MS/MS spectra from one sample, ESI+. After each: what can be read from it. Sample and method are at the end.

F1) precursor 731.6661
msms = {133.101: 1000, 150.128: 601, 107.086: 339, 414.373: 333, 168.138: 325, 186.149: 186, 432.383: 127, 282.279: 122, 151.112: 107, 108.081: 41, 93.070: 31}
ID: Low-mass fragments fit 150.128 C10H16N+, 133.101 C10H13+, 107.086 C8H11+. Candidate ion formulas, none certain: C46H87N2O4+ 0.47. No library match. RT = 12.3 min

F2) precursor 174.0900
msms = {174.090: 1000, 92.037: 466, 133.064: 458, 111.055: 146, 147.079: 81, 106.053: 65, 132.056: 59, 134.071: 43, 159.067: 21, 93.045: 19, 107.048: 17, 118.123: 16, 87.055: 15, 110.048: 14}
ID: Precursor loses HCN to 147.079. Low-mass fragments fit 132.056 C7H6N3+. No confident formula. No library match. RT = 12.2 min

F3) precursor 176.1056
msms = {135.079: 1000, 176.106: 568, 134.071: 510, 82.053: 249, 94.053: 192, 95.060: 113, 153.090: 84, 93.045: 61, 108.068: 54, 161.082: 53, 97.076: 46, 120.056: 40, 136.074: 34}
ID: Low-mass fragments fit 134.071 C7H8N3+. No confident formula. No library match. RT = 12.2 min

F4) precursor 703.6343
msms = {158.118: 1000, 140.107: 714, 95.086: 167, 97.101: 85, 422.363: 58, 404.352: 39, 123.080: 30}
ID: Low-mass fragments fit 158.118 C8H16NO2+, 97.101 C7H13+, 95.086 C7H11+. Candidate ion formulas, none certain: C44H83N2O4+ 0.67. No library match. RT = 12.5 min

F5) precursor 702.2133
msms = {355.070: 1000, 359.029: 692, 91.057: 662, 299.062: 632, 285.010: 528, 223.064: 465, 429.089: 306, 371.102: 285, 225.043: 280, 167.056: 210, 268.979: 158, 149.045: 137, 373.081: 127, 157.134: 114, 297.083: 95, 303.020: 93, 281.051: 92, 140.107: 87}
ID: Reads as siloxane background ion. RT = 12.1 min

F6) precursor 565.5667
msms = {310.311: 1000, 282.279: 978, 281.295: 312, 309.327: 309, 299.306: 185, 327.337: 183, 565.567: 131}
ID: Likely N-[2-(hexadecanoylamino)ethyl]octadecanamide, CCCCCCCCCCCCCCCCCC(=O)NCCNC(=O)CCCCCCCCCCCCCCC or a close isomer (C36H72N2O2, [M+H]+). Class: Fatty Acyls. RT = 12.2 min.
Chance of each structure for C36H72N2O2 [M+H]+: 73% N-[2-(hexadecanoylamino)ethyl]octadecanamide, CCCCCCCCCCCCCCCCCC(=O)NCCNC(=O)CCCCCCCCCCCCCCC; 27% other

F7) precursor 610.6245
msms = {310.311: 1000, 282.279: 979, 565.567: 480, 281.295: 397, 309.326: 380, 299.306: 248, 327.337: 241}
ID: Precursor loses C2H7N to 565.567. Tentative composition C38H80N3O2+. This ion alone may not settle the call. RT = 12.2 min

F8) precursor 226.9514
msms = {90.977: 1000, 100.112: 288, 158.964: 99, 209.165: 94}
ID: Reads as inorganic or metal-containing ion. RT = 12.2 min

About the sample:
Instrument: Q Exactive
Study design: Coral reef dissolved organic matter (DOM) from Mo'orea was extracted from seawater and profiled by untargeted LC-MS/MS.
Method: Q Exactive LC-MS/MS, PPL extract
Run type: blank
Project: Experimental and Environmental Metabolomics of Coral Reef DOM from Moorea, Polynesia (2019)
